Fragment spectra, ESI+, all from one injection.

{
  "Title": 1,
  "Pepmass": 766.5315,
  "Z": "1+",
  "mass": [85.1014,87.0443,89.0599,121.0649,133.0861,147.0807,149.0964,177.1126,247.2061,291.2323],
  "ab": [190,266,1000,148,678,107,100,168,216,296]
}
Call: [M+NH4]+ of C39H72O13; a weak lead is CCCCCCCCCc1ccc(OCCOCCOCCOCCOCCOCCOCCOCCOCCOCCOCCOCCO)cc1 or something close to it. RT = 637 s.
Ranked candidates for C39H72O13 [M+NH4]+: CCCCCCCCCc1ccc(OCCOCCOCCOCCOCCOCCOCCOCCOCCOCCOCCOCCO)cc1, p=0.33 | CCCCCCC(C)(C)c1ccc(OCCOCCOCCOCCOCCOCCOCCOCCOCCOCCOCCOCCO)cc1, p=0.04 | other, p=0.63
Peak assignments: 291.2323 = C19H31O2+ | 247.2061 = C17H27O+ | 177.1126 = C8H17O4+ | 149.0964 = C10H13O+ | 147.0807 = C10H11O+ | 121.0649 = C8H9O+ | 89.0599 = C4H9O2+ | 87.0443 = C4H7O2+ | 85.1014 = C6H13+

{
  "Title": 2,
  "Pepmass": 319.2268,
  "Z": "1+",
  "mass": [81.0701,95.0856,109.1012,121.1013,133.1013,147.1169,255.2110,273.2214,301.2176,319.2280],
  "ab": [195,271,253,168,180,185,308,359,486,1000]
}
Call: Ion C20H31O3+, likely [M+H]+ of C20H30O3; structure open. RT = 624 s.
Ranked candidates: Isosteviol, CC12CCC3C(CCC4C(C)(C(=O)O)CCCC34C)(CC1=O)C2 as [M+H]+, p=0.16 | Pterokaurene L3, C=C1CC23CCC4C(C)(C(=O)O)CCCC4(C)C2(O)CCC1C3 as [M+H]+, p=0.11 | Steviol, C=C1CC23CCC4C(C)(C(=O)O)CCCC4(C)C2CCC1(O)C3 as [M+H]+, p=0.09 | C=C1CCC2C(C)(C(=O)O)CCCC2(C)C1CCC(=CCO)CO as [M+H-H2O]+, p=0.06 | C=C1CC23CCC4C(C)(C(=O)O)CCCC4(C)C2CC3C1(C)O as [M+H]+, p=0.06 | other, p=0.52
Peak assignments: 319.2280 = C20H31O3+ precursor | 273.2214 = C19H29O+ (loss of CH2O2) | 255.2110 = C19H27+ (loss of CH2O2 + H2O) | 147.1169 = C11H15+ | 121.1013 = C9H13+ | 109.1012 = C8H13+ | 95.0856 = C7H11+ | 81.0701 = C6H9+

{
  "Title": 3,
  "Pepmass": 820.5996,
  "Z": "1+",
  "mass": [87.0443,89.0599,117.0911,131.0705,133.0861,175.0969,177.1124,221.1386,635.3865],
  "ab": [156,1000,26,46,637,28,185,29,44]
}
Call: Ion formula probably C40H86NO15+. This spectrum alone may not be enough to confirm it. RT = 629 s.
Ranked candidates for C40H82O15 [M+NH4]+: CCCCCCCCCCCCOCCOCCOCCOCCOCCOCCOCCOCCOCCOCCOCCOCCOCCOCCO, p=0.30 | other, p=0.70
Peak assignments: 635.3865 = C28H59O15+ | 177.1124 = C8H17O4+ | 131.0705 = C6H11O3+ | 89.0599 = C4H9O2+ | 87.0443 = C4H7O2+

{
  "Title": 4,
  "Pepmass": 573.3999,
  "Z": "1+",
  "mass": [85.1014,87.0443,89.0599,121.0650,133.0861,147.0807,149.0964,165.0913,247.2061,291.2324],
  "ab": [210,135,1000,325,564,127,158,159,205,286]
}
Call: [M+H]+ of C31H56O9; a weak lead is CCCCCCCCCc1ccc(OCCOCCOCCOCCOCCOCCOCCOCCO)cc1 or something close to it. Likely class: Phenol ethers. RT = 641 s.
Ranked candidates for C31H56O9 [M+H]+: CCCCCCCCCc1ccc(OCCOCCOCCOCCOCCOCCOCCOCCO)cc1, p=0.25 | CCCCCCC(C)(C)c1ccc(OCCOCCOCCOCCOCCOCCOCCOCCO)cc1, p=0.06 | CCC(C)CCC(CC)c1ccc(OCCOCCOCCOCCOCCOCCOCCOCCO)cc1, p=0.03 | other, p=0.66
Peak assignments: 291.2324 = C19H31O2+ | 247.2061 = C17H27O+ | 165.0913 = C10H13O2+ | 149.0964 = C10H13O+ | 147.0807 = C10H11O+ | 121.0650 = C8H9O+ | 87.0443 = C4H7O2+ | 85.1014 = C6H13+

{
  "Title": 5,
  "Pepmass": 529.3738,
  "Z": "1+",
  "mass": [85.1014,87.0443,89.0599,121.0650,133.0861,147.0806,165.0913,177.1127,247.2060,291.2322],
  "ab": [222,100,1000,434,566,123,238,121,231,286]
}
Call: Ion C29H53O8+, likely [M+H]+ of C29H52O8; structure open. RT = 642 s.
Ranked candidates for C29H52O8 [M+H]+: CCCCCCCCCc1ccc(OCCOCCOCCOCCOCCOCCOCCO)cc1, p=0.22 | CCCCCCC(C)(C)c1ccc(OCCOCCOCCOCCOCCOCCOCCO)cc1, p=0.15 | other, p=0.63
Peak assignments: 291.2322 = C19H31O2+ | 247.2060 = C17H27O+ | 165.0913 = C10H13O2+ | 147.0806 = C10H11O+ | 121.0650 = C8H9O+ | 87.0443 = C4H7O2+ | 85.1014 = C6H13+

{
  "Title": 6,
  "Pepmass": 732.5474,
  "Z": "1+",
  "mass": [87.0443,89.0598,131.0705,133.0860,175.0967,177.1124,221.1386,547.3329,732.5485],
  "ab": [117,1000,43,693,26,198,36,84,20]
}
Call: [M+NH4]+ of C36H74O13; a weak lead is CCCCCCCCCCCCOCCOCCOCCOCCOCCOCCOCCOCCOCCOCCOCCOCCO or something close to it. Likely class: Organooxygen compounds. RT = 629 s.
Ranked candidates for C36H74O13 [M+NH4]+: CCCCCCCCCCCCOCCOCCOCCOCCOCCOCCOCCOCCOCCOCCOCCOCCO, p=0.53 | other, p=0.47
Peak assignments: 732.5485 = C36H78NO13+ precursor | 547.3329 = C24H51O13+ | 177.1124 = C8H17O4+ | 131.0705 = C6H11O3+ | 89.0598 = C4H9O2+ | 87.0443 = C4H7O2+

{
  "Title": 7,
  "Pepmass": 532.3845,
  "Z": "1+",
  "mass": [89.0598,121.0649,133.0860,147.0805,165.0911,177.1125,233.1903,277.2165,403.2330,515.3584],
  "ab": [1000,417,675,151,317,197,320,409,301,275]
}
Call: Likely CC(C)(C)CC(C)(C)c1ccc(OCCOCCOCCOCCOCCOCCOCCO)cc1 (C28H50O8, [M+NH4]+). Likely class: Benzene and substituted derivatives. RT = 625 s.
Ranked candidates for C28H50O8 [M+NH4]+: CC(C)(C)CC(C)(C)c1ccc(OCCOCCOCCOCCOCCOCCOCCO)cc1, p=0.78 | other, p=0.22
Peak assignments: 515.3584 = C28H51O8+ (loss of NH3) | 403.2330 = C20H35O8+ from *c1ccc(OCCOCCOCCOCCOCCOCCOCCO)cc1 | 277.2165 = C18H29O2+ from *CCOCCOc1ccc(C(C)(C)CC(C)(C)C)cc1 | 233.1903 = C16H25O+ from *CCOc1ccc(C(C)(C)CC(C)(C)C)cc1 | 165.0911 = C10H13O2+ | 147.0805 = C10H11O+ | 121.0649 = C8H9O+

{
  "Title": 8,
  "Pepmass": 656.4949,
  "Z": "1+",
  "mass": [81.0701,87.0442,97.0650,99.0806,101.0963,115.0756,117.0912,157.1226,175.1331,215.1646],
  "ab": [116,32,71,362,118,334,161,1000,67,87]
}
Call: Ion C33H70NO11+, likely [M+NH4]+ of C33H66O11; structure open. Likely class: Organooxygen compounds. RT = 629 s.
Ranked candidates for C33H66O11 [M+NH4]+: C=CCOCC(C)OCC(C)OCC(C)OCC(C)OCC(C)OCC(C)OCC(C)OCC(C)OCC(C)OCC(C)O (in silico), p=0.15 | C=CCOC(C)COC(C)COC(C)COC(C)COC(C)COC(C)COC(C)COC(C)COC(C)COC(C)CO (in silico), p=0.05 | other, p=0.80
Peak assignments: 215.1646 = C12H23O3+ | 175.1331 = C9H19O3+ | 157.1226 = C9H17O2+ | 117.0912 = C6H13O2+ | 115.0756 = C6H11O2+ | 101.0963 = C6H13O+ | 99.0806 = C6H11O+ | 97.0650 = C6H9O+ | 81.0701 = C6H9+

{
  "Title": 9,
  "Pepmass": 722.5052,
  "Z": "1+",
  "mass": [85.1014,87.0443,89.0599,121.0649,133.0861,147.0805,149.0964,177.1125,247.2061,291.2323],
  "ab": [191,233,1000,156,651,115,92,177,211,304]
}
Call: [M+NH4]+ of C37H68O12; a weak lead is CCCCCCCCCc1ccc(OCCOCCOCCOCCOCCOCCOCCOCCOCCOCCOCCO)cc1 or something close to it. RT = 638 s.
Ranked candidates for C37H68O12 [M+NH4]+: CCCCCCCCCc1ccc(OCCOCCOCCOCCOCCOCCOCCOCCOCCOCCOCCO)cc1, p=0.37 | CCCCCCC(C)(C)c1ccc(OCCOCCOCCOCCOCCOCCOCCOCCOCCOCCOCCO)cc1, p=0.11 | CCC(C)CCC(CC)c1ccc(OCCOCCOCCOCCOCCOCCOCCOCCOCCOCCOCCO)cc1, p=0.06 | other, p=0.46
Peak assignments: 291.2323 = C19H31O2+ | 247.2061 = C17H27O+ | 177.1125 = C8H17O4+ | 149.0964 = C10H13O+ | 147.0805 = C10H11O+ | 121.0649 = C8H9O+ | 89.0599 = C4H9O2+ | 87.0443 = C4H7O2+ | 85.1014 = C6H13+

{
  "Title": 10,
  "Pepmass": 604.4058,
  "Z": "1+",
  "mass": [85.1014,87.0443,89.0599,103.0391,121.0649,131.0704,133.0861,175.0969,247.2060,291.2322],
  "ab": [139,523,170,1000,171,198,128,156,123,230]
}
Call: [M+NH4]+ of C31H54O10; a weak lead is CCCCCCCCCc1ccc(OCCOCCOCCOCCOCCOCCOCCOCC(=O)O)cc1 or something close to it. Likely class: Phenol ethers. RT = 639 s.
Ranked candidates for C31H54O10 [M+NH4]+: CCCCCCCCCc1ccc(OCCOCCOCCOCCOCCOCCOCCOCC(=O)O)cc1, p=0.39 | CCC(C)CCC(CC)c1ccc(OCCOCCOCCOCCOCCOCCOCCOCC(=O)O)cc1, p=0.05 | CCCCCCC(C)(C)c1ccc(OCCOCCOCCOCCOCCOCCOCCOCC(=O)O)cc1 (in silico), p=0.03 | other, p=0.53
Peak assignments: 291.2322 = C19H31O2+ | 247.2060 = C17H27O+ | 175.0969 = C8H15O4+ | 131.0704 = C6H11O3+ | 121.0649 = C8H9O+ | 103.0391 = C4H7O3+ | 89.0599 = C4H9O2+ | 87.0443 = C4H7O2+ | 85.1014 = C6H13+

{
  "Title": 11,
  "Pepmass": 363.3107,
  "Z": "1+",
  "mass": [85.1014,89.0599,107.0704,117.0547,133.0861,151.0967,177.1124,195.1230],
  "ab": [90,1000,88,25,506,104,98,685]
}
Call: [M+H]+ of C20H42O5; a weak lead is 3,6,9,12-Tetraoxatetracosan-1-ol, CCCCCCCCCCCCOCCOCCOCCOCCO or something close to it. Likely class: Organooxygen compounds. RT = 640 s.
Ranked candidates for C20H42O5 [M+H]+: 3,6,9,12-Tetraoxatetracosan-1-ol, CCCCCCCCCCCCOCCOCCOCCOCCO, p=0.50 | 2-[2-[2-(2-dodecan-2-yloxyethoxy)ethoxy]ethoxy]ethanol, CCCCCCCCCCC(C)OCCOCCOCCOCCO, p=0.08 | other, p=0.42
Peak assignments: 195.1230 = C8H19O5+ | 151.0967 = C6H15O4+ | 107.0704 = C4H11O3+ | 85.1014 = C6H13+

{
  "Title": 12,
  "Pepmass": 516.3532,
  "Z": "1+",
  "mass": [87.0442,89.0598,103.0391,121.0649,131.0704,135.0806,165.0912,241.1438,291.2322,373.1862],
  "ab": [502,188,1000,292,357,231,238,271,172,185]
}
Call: [M+NH4]+ of C27H46O8; a weak lead is CCCCCCCCCc1ccc(OCCOCCOCCOCCOCCOCC(=O)O)cc1 or something close to it. RT = 639 s.
Ranked candidates for C27H46O8 [M+NH4]+: CCCCCCCCCc1ccc(OCCOCCOCCOCCOCCOCC(=O)O)cc1, p=0.42 | CCC(C)CCC(CC)c1ccc(OCCOCCOCCOCCOCCOCC(=O)O)cc1, p=0.08 | other, p=0.50
Peak assignments: 373.1862 = C18H29O8+ | 291.2322 = C19H31O2+ | 241.1438 = C13H21O4+ | 165.0912 = C10H13O2+ | 135.0806 = C9H11O+ | 131.0704 = C6H11O3+ | 121.0649 = C8H9O+ | 103.0391 = C4H7O3+ | 87.0442 = C4H7O2+

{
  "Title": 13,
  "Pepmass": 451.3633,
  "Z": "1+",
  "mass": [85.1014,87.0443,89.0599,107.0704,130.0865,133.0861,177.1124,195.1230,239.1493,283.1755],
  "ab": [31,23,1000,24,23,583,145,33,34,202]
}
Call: [M+H]+ of C24H50O7; a weak lead is Hexaethylene glycol monododecyl ether, CCCCCCCCCCCCOCCOCCOCCOCCOCCOCCO or something close to it. Likely class: Organooxygen compounds. RT = 637 s.
Ranked candidates for C24H50O7 [M+H]+: Hexaethylene glycol monododecyl ether, CCCCCCCCCCCCOCCOCCOCCOCCOCCOCCO, p=0.56 | other, p=0.44
Peak assignments: 283.1755 = C12H27O7+

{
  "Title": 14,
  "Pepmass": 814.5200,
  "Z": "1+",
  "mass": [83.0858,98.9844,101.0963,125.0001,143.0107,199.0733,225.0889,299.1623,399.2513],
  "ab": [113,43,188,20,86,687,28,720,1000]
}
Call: Fragments with one fitting formula: 101.0963 C6H13O+, 83.0858 C6H11+. RT = 627 s

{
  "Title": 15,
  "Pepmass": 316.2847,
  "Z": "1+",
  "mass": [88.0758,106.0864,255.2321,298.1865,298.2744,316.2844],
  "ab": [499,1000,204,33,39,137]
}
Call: Likely N,N-bis(2-hydroxyethyl)tetradecanamide, CCCCCCCCCCCCCC(=O)N(CCO)CCO or a close isomer (C18H37NO3, [M+H]+). RT = 623 s.
Ranked candidates for C18H37NO3 [M+H]+: N,N-bis(2-hydroxyethyl)tetradecanamide, CCCCCCCCCCCCCC(=O)N(CCO)CCO, p=0.73 | other, p=0.27
Peak assignments: 316.2844 = C18H38NO3+ precursor | 255.2321 = C16H31O2+ (loss of C2H7NO) | 106.0864 = C4H12NO2+ | 88.0758 = C4H10NO+

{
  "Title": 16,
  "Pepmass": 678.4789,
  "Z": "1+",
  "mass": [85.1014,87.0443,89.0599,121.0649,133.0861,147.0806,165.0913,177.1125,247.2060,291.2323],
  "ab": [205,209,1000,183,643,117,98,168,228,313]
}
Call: [M+NH4]+ of C35H64O11; a weak lead is CCCCCCCCCc1ccc(OCCOCCOCCOCCOCCOCCOCCOCCOCCOCCO)cc1 or something close to it. Likely class: Phenol ethers. RT = 638 s.
Ranked candidates for C35H64O11 [M+NH4]+: CCCCCCCCCc1ccc(OCCOCCOCCOCCOCCOCCOCCOCCOCCOCCO)cc1, p=0.18 | CCCCCCC(C)(C)c1ccc(OCCOCCOCCOCCOCCOCCOCCOCCOCCOCCO)cc1, p=0.14 | CC(C)CC(C)CC(C)c1ccc(OCCOCCOCCOCCOCCOCCOCCOCCOCCOCCO)cc1, p=0.06 | other, p=0.62
Peak assignments: 291.2323 = C19H31O2+ | 247.2060 = C17H27O+ | 177.1125 = C8H17O4+ | 165.0913 = C10H13O2+ | 147.0806 = C10H11O+ | 121.0649 = C8H9O+ | 89.0599 = C4H9O2+ | 87.0443 = C4H7O2+ | 85.1014 = C6H13+

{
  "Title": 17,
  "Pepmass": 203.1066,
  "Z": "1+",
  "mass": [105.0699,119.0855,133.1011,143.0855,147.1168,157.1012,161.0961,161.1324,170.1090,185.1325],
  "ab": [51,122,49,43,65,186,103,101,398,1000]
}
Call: Composition C13H15O2+; not identified further. RT = 623 s

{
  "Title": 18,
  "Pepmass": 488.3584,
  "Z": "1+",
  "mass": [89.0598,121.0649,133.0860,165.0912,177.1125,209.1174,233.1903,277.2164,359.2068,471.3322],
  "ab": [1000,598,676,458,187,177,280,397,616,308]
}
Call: Likely CC(C)(C)CC(C)(C)c1ccc(OCCOCCOCCOCCOCCOCCO)cc1 (C26H46O7, [M+NH4]+). Likely class: Benzene and substituted derivatives. RT = 625 s.
Ranked candidates for C26H46O7 [M+NH4]+: CC(C)(C)CC(C)(C)c1ccc(OCCOCCOCCOCCOCCOCCO)cc1, p=0.78 | other, p=0.22
Peak assignments: 471.3322 = C26H47O7+ (loss of NH3) | 359.2068 = C18H31O7+ from *c1ccc(OCCOCCOCCOCCOCCOCCO)cc1 | 233.1903 = C16H25O+ from *CCOc1ccc(C(C)(C)CC(C)(C)C)cc1 | 209.1174 = C12H17O3+ | 165.0912 = C10H13O2+ | 121.0649 = C8H9O+

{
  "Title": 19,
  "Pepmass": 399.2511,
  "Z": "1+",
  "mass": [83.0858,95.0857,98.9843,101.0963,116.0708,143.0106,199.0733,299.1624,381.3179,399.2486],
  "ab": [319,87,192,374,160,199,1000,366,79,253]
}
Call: Likely Tri(butoxyethyl)phosphate, CCCCOCCOP(=O)(OCCOCCCC)OCCOCCCC (C18H39O7P, [M+H]+). Likely class: Organic phosphoric acids and derivatives. RT = 631 s.
Ranked candidates for C18H39O7P [M+H]+: Tri(butoxyethyl)phosphate, CCCCOCCOP(=O)(OCCOCCCC)OCCOCCCC, p=0.88 | other, p=0.12
Peak assignments: 399.2486 = C18H40O7P+ precursor | 299.1624 = C12H28O6P+ from *OP(=O)(OCCOCCCC)OCCOCCCC | 199.0733 = C6H16O5P+ | 143.0106 = C2H8O5P+ | 101.0963 = C6H13O+ from *CCOCCCC | 98.9843 = H4O4P+ | 95.0857 = C7H11+ | 83.0858 = C6H11+

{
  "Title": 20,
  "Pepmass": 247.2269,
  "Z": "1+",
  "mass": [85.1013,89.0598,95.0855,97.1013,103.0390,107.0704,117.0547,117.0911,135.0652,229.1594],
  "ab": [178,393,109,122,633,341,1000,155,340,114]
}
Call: Ion C14H31O3+, likely [M+H]+ of C14H30O3; structure open. RT = 622 s

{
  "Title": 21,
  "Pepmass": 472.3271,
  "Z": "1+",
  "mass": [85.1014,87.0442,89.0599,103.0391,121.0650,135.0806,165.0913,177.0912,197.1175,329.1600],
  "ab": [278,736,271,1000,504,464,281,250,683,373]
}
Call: [M+NH4]+ of C25H42O7; a weak lead is CCCCCCCCCc1ccc(OCCOCCOCCOCCOCC(=O)O)cc1 or something close to it. RT = 640 s.
Ranked candidates for C25H42O7 [M+NH4]+: CCCCCCCCCc1ccc(OCCOCCOCCOCCOCC(=O)O)cc1, p=0.21 | CCC(C)CCC(CC)c1ccc(OCCOCCOCCOCCOCC(=O)O)cc1, p=0.09 | CCCCCCC(C)(C)c1ccc(OCCOCCOCCOCCOCC(=O)O)cc1 (in silico), p=0.05 | other, p=0.65
Peak assignments: 329.1600 = C16H25O7+ | 197.1175 = C11H17O3+ | 177.0912 = C11H13O2+ | 165.0913 = C10H13O2+ | 135.0806 = C9H11O+ | 121.0650 = C8H9O+ | 103.0391 = C4H7O3+ | 87.0442 = C4H7O2+ | 85.1014 = C6H13+

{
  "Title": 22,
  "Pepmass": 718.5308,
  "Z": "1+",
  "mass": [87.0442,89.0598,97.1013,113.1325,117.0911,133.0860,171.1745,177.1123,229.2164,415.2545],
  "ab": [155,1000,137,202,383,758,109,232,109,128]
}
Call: Ion C35H76NO13+, likely [M+NH4]+ of C35H72O13; structure open. Likely class: Organooxygen compounds. RT = 626 s.
Ranked candidates for C35H72O13 [M+NH4]+: CCCCCCCCCCCOCCOCCOCCOCCOCCOCCOCCOCCOCCOCCOCCOCCO, p=0.48 | other, p=0.52
Peak assignments: 415.2545 = C18H39O10+ | 229.2164 = C14H29O2+ | 177.1123 = C8H17O4+ | 171.1745 = C11H23O+ | 117.0911 = C6H13O2+ | 113.1325 = C8H17+ | 97.1013 = C7H13+ | 89.0598 = C4H9O2+ | 87.0442 = C4H7O2+

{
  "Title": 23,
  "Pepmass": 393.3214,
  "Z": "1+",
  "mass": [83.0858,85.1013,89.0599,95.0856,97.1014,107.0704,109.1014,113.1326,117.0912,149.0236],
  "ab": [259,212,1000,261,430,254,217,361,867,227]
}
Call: Ion C21H45O6+, likely [M+H]+ of C21H44O6; structure open. RT = 634 s.
Peak assignments: 117.0912 = C6H13O2+ | 113.1326 = C8H17+ | 109.1014 = C8H13+ | 107.0704 = C4H11O3+ | 97.1014 = C7H13+ | 95.0856 = C7H11+ | 85.1013 = C6H13+ | 83.0858 = C6H11+

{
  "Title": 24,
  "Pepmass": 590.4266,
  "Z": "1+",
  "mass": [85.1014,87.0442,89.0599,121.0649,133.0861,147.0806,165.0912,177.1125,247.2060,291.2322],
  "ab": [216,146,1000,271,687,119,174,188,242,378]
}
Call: [M+NH4]+ of C31H56O9; a weak lead is CCCCCCCCCc1ccc(OCCOCCOCCOCCOCCOCCOCCOCCO)cc1 or something close to it. RT = 641 s.
Ranked candidates for C31H56O9 [M+NH4]+: CCCCCCCCCc1ccc(OCCOCCOCCOCCOCCOCCOCCOCCO)cc1, p=0.30 | CCCCCCC(C)(C)c1ccc(OCCOCCOCCOCCOCCOCCOCCOCCO)cc1, p=0.20 | other, p=0.50
Peak assignments: 291.2322 = C19H31O2+ | 247.2060 = C17H27O+ | 165.0912 = C10H13O2+ | 147.0806 = C10H11O+ | 121.0649 = C8H9O+ | 87.0442 = C4H7O2+ | 85.1014 = C6H13+

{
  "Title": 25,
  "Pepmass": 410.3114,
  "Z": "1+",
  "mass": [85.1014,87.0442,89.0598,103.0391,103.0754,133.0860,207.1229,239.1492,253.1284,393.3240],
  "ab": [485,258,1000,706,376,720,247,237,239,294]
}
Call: [M+NH4]+ of C20H40O7; a weak lead is 2-[2-[2-[2-(2-decoxyethoxy)ethoxy]ethoxy]ethoxy]acetic acid, CCCCCCCCCCOCCOCCOCCOCCOCC(=O)O or something close to it. Likely class: Carboxylic acids and derivatives. RT = 622 s.
Ranked candidates for C20H40O7 [M+NH4]+: 2-[2-[2-[2-(2-decoxyethoxy)ethoxy]ethoxy]ethoxy]acetic acid, CCCCCCCCCCOCCOCCOCCOCCOCC(=O)O, p=0.58 | other, p=0.42
Peak assignments: 253.1284 = C10H21O7+ | 239.1492 = C10H23O6+ | 207.1229 = C9H19O5+ | 103.0754 = C5H11O2+ | 103.0391 = C4H7O3+ | 89.0598 = C4H9O2+ | 87.0442 = C4H7O2+ | 85.1014 = C6H13+

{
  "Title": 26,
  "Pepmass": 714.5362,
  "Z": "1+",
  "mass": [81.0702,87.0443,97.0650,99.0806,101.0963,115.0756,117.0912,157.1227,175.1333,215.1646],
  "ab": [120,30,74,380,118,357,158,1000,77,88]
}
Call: Ion formula probably C36H76NO12+. RT = 640 s.
Ranked candidates for C36H72O12 [M+NH4]+: C=CCOCC(C)OCC(C)OCC(C)OCC(C)OCC(C)OCC(C)OCC(C)OCC(C)OCC(C)OCC(C)OCC(C)O (in silico), p=0.17 | other, p=0.83
Peak assignments: 215.1646 = C12H23O3+ | 175.1333 = C9H19O3+ | 157.1227 = C9H17O2+ | 117.0912 = C6H13O2+ | 115.0756 = C6H11O2+ | 101.0963 = C6H13O+ | 99.0806 = C6H11O+ | 97.0650 = C6H9O+ | 81.0702 = C6H9+

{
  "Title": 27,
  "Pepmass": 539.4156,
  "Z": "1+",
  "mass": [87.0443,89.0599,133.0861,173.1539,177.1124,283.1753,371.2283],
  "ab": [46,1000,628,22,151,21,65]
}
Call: Likely Octaethylene glycol monododecyl ether, CCCCCCCCCCCCOCCOCCOCCOCCOCCOCCOCCOCCO or a close isomer (C28H58O9, [M+H]+). Likely class: Organooxygen compounds. RT = 635 s.
Ranked candidates for C28H58O9 [M+H]+: Octaethylene glycol monododecyl ether, CCCCCCCCCCCCOCCOCCOCCOCCOCCOCCOCCOCCO, p=0.79 | other, p=0.21
Peak assignments: 371.2283 = C16H35O9+ | 177.1124 = C8H17O4+ | 89.0599 = C4H9O2+ | 87.0443 = C4H7O2+

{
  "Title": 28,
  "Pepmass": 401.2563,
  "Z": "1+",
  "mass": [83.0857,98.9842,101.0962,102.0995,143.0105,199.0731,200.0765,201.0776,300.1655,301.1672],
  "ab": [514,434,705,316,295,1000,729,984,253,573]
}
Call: Fragments with one fitting formula: 101.0962 C6H13O+, 83.0857 C6H11+. RT = 626 s

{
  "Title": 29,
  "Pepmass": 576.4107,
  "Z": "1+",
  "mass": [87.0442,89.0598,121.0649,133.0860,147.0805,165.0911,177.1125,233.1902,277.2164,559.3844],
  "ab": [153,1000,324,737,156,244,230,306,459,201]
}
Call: Tentatively Anapoe-X-114, CC(C)(C)CC(C)(C)c1ccc(OCCOCCOCCOCCOCCOCCOCCOCCO)cc1 (C30H54O9, [M+NH4]+). RT = 624 s.
Ranked candidates for C30H54O9 [M+NH4]+: Anapoe-X-114, CC(C)(C)CC(C)(C)c1ccc(OCCOCCOCCOCCOCCOCCOCCOCCO)cc1, p=0.53 | CCCCCCCCc1ccc(OCCOCCOCCOCCOCCOCCOCCOCCO)cc1, p=0.11 | other, p=0.36
Peak assignments: 559.3844 = C30H55O9+ (loss of NH3) | 277.2164 = C18H29O2+ | 233.1902 = C16H25O+ | 177.1125 = C8H17O4+ | 165.0911 = C10H13O2+ | 147.0805 = C10H11O+ | 121.0649 = C8H9O+ | 89.0598 = C4H9O2+ | 87.0442 = C4H7O2+

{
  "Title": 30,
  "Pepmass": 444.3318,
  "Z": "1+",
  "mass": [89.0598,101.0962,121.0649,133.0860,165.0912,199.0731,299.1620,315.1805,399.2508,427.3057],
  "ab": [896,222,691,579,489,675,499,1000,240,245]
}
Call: [M+NH4]+ of C24H42O6; a weak lead is CC(C)(C)CC(C)(C)c1ccc(OCCOCCOCCOCCOCCO)cc1 or something close to it. Likely class: Benzene and substituted derivatives. RT = 626 s.
Ranked candidates for C24H42O6 [M+NH4]+: CC(C)(C)CC(C)(C)c1ccc(OCCOCCOCCOCCOCCO)cc1, p=0.35 | other, p=0.65
Peak assignments: 427.3057 = C24H43O6+ (loss of NH3) | 315.1805 = C16H27O6+ | 165.0912 = C10H13O2+ | 121.0649 = C8H9O+ | 101.0962 = C6H13O+

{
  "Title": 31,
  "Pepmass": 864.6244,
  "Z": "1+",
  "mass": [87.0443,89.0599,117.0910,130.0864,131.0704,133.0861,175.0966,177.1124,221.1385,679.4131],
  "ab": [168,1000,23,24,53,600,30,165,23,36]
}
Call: Ion formula probably C42H90NO16+. RT = 628 s.
Ranked candidates for C42H86O16 [M+NH4]+: CCCCCCCCCCCCOCCOCCOCCOCCOCCOCCOCCOCCOCCOCCOCCOCCOCCOCCOCCO, p=0.43 | other, p=0.57
Peak assignments: 177.1124 = C8H17O4+ | 131.0704 = C6H11O3+ | 89.0599 = C4H9O2+ | 87.0443 = C4H7O2+

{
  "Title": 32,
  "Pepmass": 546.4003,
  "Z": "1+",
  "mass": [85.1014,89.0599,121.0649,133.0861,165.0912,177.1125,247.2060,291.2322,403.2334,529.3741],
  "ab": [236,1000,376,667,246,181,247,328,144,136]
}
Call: [M+NH4]+ of C29H52O8; a weak lead is CCCCCCCCCc1ccc(OCCOCCOCCOCCOCCOCCOCCO)cc1 or something close to it. Likely class: Benzene and substituted derivatives. RT = 641 s.
Ranked candidates for C29H52O8 [M+NH4]+: CCCCCCCCCc1ccc(OCCOCCOCCOCCOCCOCCOCCO)cc1, p=0.22 | CCCCCCC(C)(C)c1ccc(OCCOCCOCCOCCOCCOCCOCCO)cc1, p=0.18 | other, p=0.60
Peak assignments: 529.3741 = C29H53O8+ (loss of NH3) | 403.2334 = C20H35O8+ | 291.2322 = C19H31O2+ | 247.2060 = C17H27O+ | 165.0912 = C10H13O2+ | 121.0649 = C8H9O+ | 85.1014 = C6H13+

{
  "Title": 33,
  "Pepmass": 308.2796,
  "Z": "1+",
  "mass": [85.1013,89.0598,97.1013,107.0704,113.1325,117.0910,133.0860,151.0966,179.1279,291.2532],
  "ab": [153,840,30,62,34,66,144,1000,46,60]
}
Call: [M+NH4]+ of C16H34O4; a weak lead is 2-[2-(2-decoxyethoxy)ethoxy]ethanol, CCCCCCCCCCOCCOCCOCCO or something close to it. Likely class: Organooxygen compounds. RT = 620 s.
Ranked candidates for C16H34O4 [M+NH4]+: 2-[2-(2-decoxyethoxy)ethoxy]ethanol, CCCCCCCCCCOCCOCCOCCO, p=0.55 | 2-[2-[2-(8-methylnonoxy)ethoxy]ethoxy]ethanol, CC(C)CCCCCCCOCCOCCOCCO, p=0.11 | other, p=0.34
Peak assignments: 291.2532 = C16H35O4+ (loss of NH3) | 179.1279 = C8H19O4+ | 151.0966 = C6H15O4+ | 117.0910 = C6H13O2+ | 107.0704 = C4H11O3+ | 85.1013 = C6H13+

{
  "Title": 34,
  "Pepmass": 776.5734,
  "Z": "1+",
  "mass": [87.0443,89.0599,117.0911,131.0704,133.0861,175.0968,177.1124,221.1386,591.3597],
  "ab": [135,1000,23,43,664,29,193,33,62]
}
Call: Ion formula probably C38H82NO14+. Likely class: Organooxygen compounds. RT = 630 s.
Ranked candidates for C38H78O14 [M+NH4]+: CCCCCCCCCCCCOCCOCCOCCOCCOCCOCCOCCOCCOCCOCCOCCOCCOCCO, p=0.42 | other, p=0.58
Peak assignments: 591.3597 = C26H55O14+ | 177.1124 = C8H17O4+ | 131.0704 = C6H11O3+ | 89.0599 = C4H9O2+ | 87.0443 = C4H7O2+

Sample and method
Source given for the study: environmental samples
MS platform: Q Exactive
Material: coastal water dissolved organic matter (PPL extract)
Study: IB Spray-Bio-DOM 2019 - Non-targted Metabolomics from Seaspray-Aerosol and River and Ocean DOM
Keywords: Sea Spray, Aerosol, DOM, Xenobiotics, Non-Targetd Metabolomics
